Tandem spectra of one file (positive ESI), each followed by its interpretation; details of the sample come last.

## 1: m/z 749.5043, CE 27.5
67.0549 = 10000 <C5H7+>, 79.0550 = 3169 <C6H7+>, 81.0704 = 9590 <C6H9+>, 91.0550 = 2900 <C7H7+>, 93.0706 = 5278 <C7H9+>, 95.0860 = 6372 <C7H11+>, 105.0707 = 3630 <C8H9+>, 107.0861 = 3010 <C8H11+>, 109.1020 = 4600 <C8H13+>, 275.1999 = 3479 <C18H27O2+>, 293.2106 = 6162 <C18H29O3+>, 311.2221 = 3291 <C18H31O4+>, 367.2480 = 6411 <C21H35O5+>, 385.2595 = 4570 <C21H37O6+>
What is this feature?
Ion formula probably C39H73O13+.

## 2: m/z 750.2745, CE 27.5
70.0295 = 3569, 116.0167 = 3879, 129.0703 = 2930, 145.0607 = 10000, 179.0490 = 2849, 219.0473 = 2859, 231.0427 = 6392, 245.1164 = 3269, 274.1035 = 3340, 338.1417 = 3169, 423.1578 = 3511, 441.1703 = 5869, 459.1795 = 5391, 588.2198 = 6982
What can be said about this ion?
By mass alone: 145.0607 C5H9N2O3+, 129.0703 C10H9+. Formula: undetermined. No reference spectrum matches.

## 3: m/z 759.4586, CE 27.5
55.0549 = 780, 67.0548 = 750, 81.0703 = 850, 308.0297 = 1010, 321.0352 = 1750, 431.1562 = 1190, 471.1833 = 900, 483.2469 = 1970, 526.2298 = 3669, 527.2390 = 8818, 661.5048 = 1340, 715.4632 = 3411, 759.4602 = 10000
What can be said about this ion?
By mass alone: 81.0703 C6H9+, 67.0548 C5H7+. Formula: undetermined. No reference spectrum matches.

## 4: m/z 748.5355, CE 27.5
67.0550 = 4150 <C5H7+>, 69.0706 = 2390 <C5H9+>, 81.0705 = 5908 <C6H9+>, 83.0861 = 1870 <C6H11+>, 91.0548 = 1790 <C7H7+>, 93.0704 = 1570 <C7H9+>, 95.0860 = 4819 <C7H11+>, 109.1015 = 2510 <C8H13+>, 119.0493 = 2150 <C8H7O+>, 121.1014 = 1940 <C9H13+>, 123.1172 = 1689 <C9H15+>, 135.1168 = 1290 <C10H15+>, 147.0441 = 10000 <C9H7O2+>, 471.4215 = 1281 <C32H55O2+>
What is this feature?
Ion C43H74NO9+, likely [M+NH4]+ of C43H70O9; structure open. (p = 0.82).

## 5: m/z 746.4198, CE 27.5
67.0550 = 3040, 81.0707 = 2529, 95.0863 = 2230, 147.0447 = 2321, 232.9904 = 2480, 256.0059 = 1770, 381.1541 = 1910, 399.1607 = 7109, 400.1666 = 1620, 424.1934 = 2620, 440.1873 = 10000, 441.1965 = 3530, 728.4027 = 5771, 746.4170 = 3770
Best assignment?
Formula: undetermined. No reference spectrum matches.

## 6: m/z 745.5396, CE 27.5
55.0550 = 7930 <C4H7+>, 67.0550 = 9258 <C5H7+>, 69.0705 = 8359 <C5H9+>, 81.0704 = 10000 <C6H9+>, 83.0859 = 4409 <C6H11+>, 93.0704 = 3291 <C7H9+>, 95.0860 = 8638 <C7H11+>, 109.1016 = 4341 <C8H13+>, 237.0918 = 3430 <C16H13O2+>, 265.0865 = 3259 <C17H13O3+>, 473.2669 = 4880, 491.2798 = 7612 <C31H39O5+>, 709.5146 = 3630, 727.5252 = 3540
Identity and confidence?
Ion formula probably C48H73O6+. (p = 0.59).

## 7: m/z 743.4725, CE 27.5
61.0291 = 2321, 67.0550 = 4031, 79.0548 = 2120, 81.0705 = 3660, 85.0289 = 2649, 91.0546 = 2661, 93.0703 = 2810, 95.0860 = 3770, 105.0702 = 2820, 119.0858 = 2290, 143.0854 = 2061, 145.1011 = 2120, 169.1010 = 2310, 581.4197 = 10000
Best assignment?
Losses from the precursor: C6H10O5 to 581.4197. By mass alone: 169.1010 C13H13+, 145.1011 C11H13+, 143.0854 C11H11+, 119.0858 C9H11+, 105.0702 C8H9+, 95.0860 C7H11+, 93.0703 C7H9+, 91.0546 C7H7+, 85.0289 C4H5O2+, 81.0705 C6H9+, 79.0548 C6H7+. Formula: undetermined. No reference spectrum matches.

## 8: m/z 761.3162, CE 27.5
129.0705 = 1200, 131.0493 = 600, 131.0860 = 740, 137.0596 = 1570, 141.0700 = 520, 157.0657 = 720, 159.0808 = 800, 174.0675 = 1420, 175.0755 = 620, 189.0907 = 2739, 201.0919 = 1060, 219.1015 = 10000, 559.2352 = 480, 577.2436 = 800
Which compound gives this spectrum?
By mass alone: 141.0700 C11H9+, 131.0860 C10H11+, 129.0705 C10H9+. Formula: undetermined. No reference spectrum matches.

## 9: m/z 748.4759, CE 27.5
57.0706 = 1460 <C4H9+>, 67.0549 = 1949 <C5H7+>, 69.0706 = 1140 <C5H9+>, 71.0863 = 1040 <C5H11+>, 81.0705 = 4031 <C6H9+>, 95.0861 = 2010 <C7H11+>, 111.0445 = 1820 <C6H7O2+>, 137.0597 = 10000 <C8H9O2+>, 147.0439 = 1490 <C9H7O2+>, 231.1737 = 920 <C16H23O+>, 277.1789 = 2610, 313.2736 = 1200 <C19H37O3+>, 589.4456 = 5488 <C36H61O6+ loss of C2H10NO5P>, 607.4548 = 1130
Best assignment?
Ion formula probably C38H71NO11P+. (p = 0.52).

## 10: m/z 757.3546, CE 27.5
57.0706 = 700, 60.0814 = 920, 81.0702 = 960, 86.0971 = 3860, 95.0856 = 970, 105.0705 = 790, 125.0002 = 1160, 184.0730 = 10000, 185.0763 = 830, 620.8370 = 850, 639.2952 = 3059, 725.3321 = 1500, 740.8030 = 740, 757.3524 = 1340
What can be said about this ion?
By mass alone: 105.0705 C8H9+, 95.0856 C7H11+, 86.0971 C5H12N+, 81.0702 C6H9+. Candidate ion formulas, none certain: C34H58N2NaO13S+ (score 0.12, explains 64%). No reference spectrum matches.

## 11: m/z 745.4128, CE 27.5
61.0292 = 950 <C2H5O2+>, 67.0549 = 1560 <C5H7+>, 69.0341 = 980 <C4H5O+>, 79.0547 = 790 <C6H7+>, 81.0705 = 1570 <C6H9+>, 85.0289 = 1240 <C4H5O2+>, 91.0546 = 920 <C7H7+>, 93.0703 = 1281 <C7H9+>, 95.0861 = 1470 <C7H11+>, 97.0288 = 1350 <C5H5O2+>, 249.1089 = 1851, 519.2926 = 950 <C27H44NaO8+>, 583.4363 = 1070 <C37H59O5+ loss of C2H3NaO7>, 745.4110 = 10000 <precursor>
What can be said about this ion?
Ion C39H62NaO12+, likely [M+Na]+ of C39H62O12; structure open. (p = 0.77).

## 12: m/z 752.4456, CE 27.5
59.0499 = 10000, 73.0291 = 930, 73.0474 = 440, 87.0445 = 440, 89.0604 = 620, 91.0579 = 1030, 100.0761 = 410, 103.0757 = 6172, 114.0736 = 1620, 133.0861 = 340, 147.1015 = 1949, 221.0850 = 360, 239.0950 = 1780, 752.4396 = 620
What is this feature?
By mass alone: 147.1015 C7H15O3+, 103.0757 C5H11O2+. Formula: undetermined. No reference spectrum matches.

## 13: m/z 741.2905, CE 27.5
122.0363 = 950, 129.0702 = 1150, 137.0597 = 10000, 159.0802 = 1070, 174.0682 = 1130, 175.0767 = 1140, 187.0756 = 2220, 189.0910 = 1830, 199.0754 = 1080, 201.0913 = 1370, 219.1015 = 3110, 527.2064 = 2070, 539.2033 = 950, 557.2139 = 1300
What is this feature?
By mass alone: 159.0802 C11H11O+, 129.0702 C10H9+. Formula: undetermined. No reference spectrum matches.

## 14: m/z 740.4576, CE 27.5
67.0549 = 6021 <C5H7+>, 79.0548 = 3359 <C6H7+>, 81.0704 = 6011 <C6H9+>, 93.0703 = 6489 <C7H9+>, 95.0860 = 6650 <C7H11+>, 107.0859 = 3999 <C8H11+>, 121.1014 = 2600 <C9H13+>, 135.1169 = 4800 <C10H15+>, 145.1012 = 2539 <C11H13+>, 163.1116 = 5259 <C11H15O+>, 227.1276 = 5210 <C12H19O4+>, 283.1537 = 4431 <C15H23O5+>, 335.2577 = 10000 <C21H35O3+>, 543.3679 = 6001 <C33H51O6+ loss of C6H15NO6>
Annotation?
Ion formula probably C39H66NO12+. (p = 0.64).

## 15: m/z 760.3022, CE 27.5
85.0290 = 1160 <C4H5O2+>, 103.0546 = 1210 <C8H7+>, 131.0491 = 2410 <C9H7O+>, 137.0597 = 3889 <C8H9O2+>, 187.0751 = 3430 <C12H11O2+>, 203.0863 = 1210 <C16H11+>, 217.0859 = 2321 <C13H13O3+>, 231.0802 = 1400 <C17H11O+>, 248.0821 = 1450, 263.1066 = 1790 <C18H15O2+>, 276.0786 = 940, 291.1012 = 3831 <C19H15O3+>, 323.1271 = 10000 <C20H19O4+>, 383.1487 = 4670 <C22H23O6+>
Best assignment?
Ion C34H50NO18+, likely [M+NH4]+ of C34H46O18; structure open. Likely class: Lignan glycosides. (p = 0.83).

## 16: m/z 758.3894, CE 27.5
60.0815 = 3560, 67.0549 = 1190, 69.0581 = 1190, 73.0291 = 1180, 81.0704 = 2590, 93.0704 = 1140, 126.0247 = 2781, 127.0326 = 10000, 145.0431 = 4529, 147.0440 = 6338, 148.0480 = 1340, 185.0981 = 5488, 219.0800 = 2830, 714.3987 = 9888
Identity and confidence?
By mass alone: 93.0704 C7H9+, 81.0704 C6H9+. Formula: undetermined. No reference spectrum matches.

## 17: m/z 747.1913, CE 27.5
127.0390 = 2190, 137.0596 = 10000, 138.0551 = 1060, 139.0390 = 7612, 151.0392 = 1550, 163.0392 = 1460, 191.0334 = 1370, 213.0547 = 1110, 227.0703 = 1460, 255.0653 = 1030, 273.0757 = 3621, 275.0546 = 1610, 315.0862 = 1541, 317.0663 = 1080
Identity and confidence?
By mass alone: 139.0390 C7H7O3+, 138.0551 C7H8NO2+, 127.0390 C6H7O3+. Formula: undetermined. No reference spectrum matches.

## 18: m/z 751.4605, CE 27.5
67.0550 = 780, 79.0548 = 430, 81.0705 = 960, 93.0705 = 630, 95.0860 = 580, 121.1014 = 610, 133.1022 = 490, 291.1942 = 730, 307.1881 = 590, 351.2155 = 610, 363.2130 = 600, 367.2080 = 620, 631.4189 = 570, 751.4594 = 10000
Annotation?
By mass alone: 121.1014 C9H13+, 95.0860 C7H11+, 93.0705 C7H9+, 81.0705 C6H9+, 79.0548 C6H7+. Formula: undetermined. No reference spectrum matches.

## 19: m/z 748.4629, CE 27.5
67.0550 = 1541 <C5H7+>, 79.0548 = 970 <C6H7+>, 81.0704 = 1600 <C6H9+>, 86.0605 = 1810 <C4H8NO+>, 91.0549 = 650 <C7H7+>, 93.0703 = 1130 <C7H9+>, 95.0859 = 810 <C7H11+>, 98.0605 = 830 <C5H8NO+>, 121.1013 = 580 <C9H13+>, 177.1273 = 10000 <C12H17O+>, 262.1799 = 1030 <C16H24NO2+>, 307.2265 = 1720 <C19H31O3+>, 336.2169 = 600 <C19H30NO4+>, 568.3974 = 1331 <C32H56O8+•>
Identity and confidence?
Ion formula probably C41H66NO11+. (p = 0.81).

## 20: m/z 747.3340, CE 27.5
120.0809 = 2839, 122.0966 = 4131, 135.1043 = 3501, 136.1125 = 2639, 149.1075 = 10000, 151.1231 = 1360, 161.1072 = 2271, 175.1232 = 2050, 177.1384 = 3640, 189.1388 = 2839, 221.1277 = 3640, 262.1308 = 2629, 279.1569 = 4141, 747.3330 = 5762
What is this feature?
By mass alone: 161.1072 C10H13N2+, 151.1231 C9H15N2+, 149.1075 C9H13N2+, 136.1125 C9H14N+, 122.0966 C8H12N+, 120.0809 C8H10N+. Formula: undetermined. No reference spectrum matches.

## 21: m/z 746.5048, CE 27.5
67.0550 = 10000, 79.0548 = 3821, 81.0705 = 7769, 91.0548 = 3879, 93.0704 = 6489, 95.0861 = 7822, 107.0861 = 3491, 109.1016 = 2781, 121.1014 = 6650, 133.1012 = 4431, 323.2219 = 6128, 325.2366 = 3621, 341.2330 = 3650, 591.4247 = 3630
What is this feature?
By mass alone: 133.1012 C10H13+, 121.1014 C9H13+, 109.1016 C8H13+, 107.0861 C8H11+, 95.0861 C7H11+, 93.0704 C7H9+, 91.0548 C7H7+, 79.0548 C6H7+. Formula: undetermined. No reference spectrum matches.

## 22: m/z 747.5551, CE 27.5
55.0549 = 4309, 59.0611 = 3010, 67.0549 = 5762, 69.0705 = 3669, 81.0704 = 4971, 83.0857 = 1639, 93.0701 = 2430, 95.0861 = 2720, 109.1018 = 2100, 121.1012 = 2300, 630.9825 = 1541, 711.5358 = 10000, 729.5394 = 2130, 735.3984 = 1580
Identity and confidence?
Losses from the precursor: 2 H2O to 711.5358. By mass alone: 121.1012 C9H13+, 109.1018 C8H13+, 95.0861 C7H11+, 93.0701 C7H9+, 83.0857 C6H11+, 81.0704 C6H9+. Formula: undetermined. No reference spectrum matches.

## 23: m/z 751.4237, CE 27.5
61.0291 = 950 <C2H5O2+>, 67.0549 = 1090 <C5H7+>, 69.0342 = 580 <C4H5O+>, 79.0549 = 710 <C6H7+>, 81.0341 = 1340 <C5H5O+>, 85.0289 = 830 <C4H5O2+>, 91.0547 = 950 <C7H7+>, 93.0704 = 850 <C7H9+>, 95.0863 = 980 <C7H11+>, 119.0858 = 610 <C9H11+>, 255.1206 = 680 <C11H20NaO5+>, 473.2032 = 1510 <C22H33O11+>, 519.2959 = 660 <C29H43O8+>, 751.4226 = 10000 <precursor>
What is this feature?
Ion C38H64NaO13+, likely [M+Na]+ of C38H64O13; structure open. (p = 0.78).

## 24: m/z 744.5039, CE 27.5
67.0549 = 5400 <C5H7+>, 69.0706 = 1780 <C5H9+>, 79.0548 = 2859 <C6H7+>, 81.0705 = 6030 <C6H9+>, 91.0548 = 3350 <C7H7+>, 93.0704 = 4380 <C7H9+>, 95.0860 = 4441 <C7H11+>, 105.0703 = 1830 <C8H9+>, 107.0859 = 1949 <C8H11+>, 119.0493 = 2410 <C8H7O+>, 121.1015 = 3459 <C9H13+>, 135.1168 = 2159 <C10H15+>, 147.0440 = 10000 <C9H7O2+>, 485.3989 = 4360 <C32H53O3+>
What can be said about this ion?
Ion formula probably C43H70NO9+. (p = 0.73).

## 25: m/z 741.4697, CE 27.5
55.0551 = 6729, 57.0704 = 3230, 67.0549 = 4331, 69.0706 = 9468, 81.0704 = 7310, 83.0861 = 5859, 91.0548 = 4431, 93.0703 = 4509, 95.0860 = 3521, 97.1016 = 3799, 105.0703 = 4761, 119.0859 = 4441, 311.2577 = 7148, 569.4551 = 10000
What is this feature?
By mass alone: 119.0859 C9H11+, 105.0703 C8H9+, 97.1016 C7H13+, 95.0860 C7H11+, 93.0703 C7H9+, 91.0548 C7H7+, 83.0861 C6H11+, 81.0704 C6H9+, 57.0704 C4H9+. Formula: undetermined. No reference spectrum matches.

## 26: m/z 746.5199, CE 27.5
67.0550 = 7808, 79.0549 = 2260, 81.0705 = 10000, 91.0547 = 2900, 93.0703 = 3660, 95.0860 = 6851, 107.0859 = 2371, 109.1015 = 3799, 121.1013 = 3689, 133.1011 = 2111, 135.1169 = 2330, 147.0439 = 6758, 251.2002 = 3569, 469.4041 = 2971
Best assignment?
By mass alone: 135.1169 C10H15+, 133.1011 C10H13+, 121.1013 C9H13+, 109.1015 C8H13+, 107.0859 C8H11+, 95.0860 C7H11+, 93.0703 C7H9+, 91.0547 C7H7+, 81.0705 C6H9+, 79.0549 C6H7+. Formula: undetermined. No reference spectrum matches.

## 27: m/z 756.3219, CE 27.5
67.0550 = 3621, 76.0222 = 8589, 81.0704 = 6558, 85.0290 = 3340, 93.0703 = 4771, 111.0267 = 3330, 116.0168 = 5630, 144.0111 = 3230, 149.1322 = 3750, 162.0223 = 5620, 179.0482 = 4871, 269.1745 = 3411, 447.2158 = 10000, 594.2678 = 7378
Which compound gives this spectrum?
By mass alone: 149.1322 C11H17+, 93.0703 C7H9+, 85.0290 C4H5O2+, 81.0704 C6H9+. Formula: undetermined. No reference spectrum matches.

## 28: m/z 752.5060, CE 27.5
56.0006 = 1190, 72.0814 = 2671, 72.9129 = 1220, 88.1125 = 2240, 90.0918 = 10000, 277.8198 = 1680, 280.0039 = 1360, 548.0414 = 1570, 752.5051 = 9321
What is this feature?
By mass alone: 90.0918 C4H12NO+, 88.1125 C5H14N+. Formula: undetermined. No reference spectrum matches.

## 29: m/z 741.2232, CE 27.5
57.0342 = 210, 69.0340 = 230, 71.0498 = 1770 <C4H7O+>, 83.0498 = 420 <C5H7O+>, 85.0290 = 2350 <C4H5O2+>, 97.0287 = 210, 111.0444 = 390, 121.0285 = 220, 129.0546 = 490 <C6H9O3+>, 153.0181 = 210, 287.0548 = 10000 <C15H11O6+>, 288.0595 = 200
Identity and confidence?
Tentatively CC1OC(Oc2c(-c3ccc(O)cc3)oc3cc(OC4OC(CO)C(O)C(O)C4OC4OC(C)C(O)C(O)C4O)cc(O)c3c2=O)C(O)C(O)C1O or a related isomer (C33H40O19, [M+H]+). Likely class: Flavonoids. (p = 0.53).
Structure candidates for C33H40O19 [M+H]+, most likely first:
0.16 Kaempferol-3-Glucoside-2''-Rhamnoside-7-Rhamnoside, CC1OC(Oc2cc(O)c3c(=O)c(OC4OC(CO)C(O)C(O)C4OC4OC(C)C(O)C(O)C4O)c(-c4ccc(O)cc4)oc3c2)C(O)C(O)C1O
0.10 CC1OC(Oc2cc(O)c3c(=O)c(OC4OC(C)C(O)C(O)C4OC4OC(CO)C(O)C(O)C4O)c(-c4ccc(O)cc4)oc3c2)C(O)C(O)C1O
0.09 CC1OC(Oc2c(-c3ccc(O)cc3)oc3cc(OC4OC(CO)C(O)C(O)C4OC4OC(C)C(O)C(O)C4O)cc(O)c3c2=O)C(O)C(O)C1O
0.08 CC1OC(Oc2cc(O)c3c(=O)c(OC4OC(C)C(OC5OC(CO)C(O)C(O)C5O)C(O)C4O)c(-c4ccc(O)cc4)oc3c2)C(O)C(O)C1O
0.57 not listed

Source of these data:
Study organism: Ginkgo biloba
Mass spectrometer: Q Exactive
Title: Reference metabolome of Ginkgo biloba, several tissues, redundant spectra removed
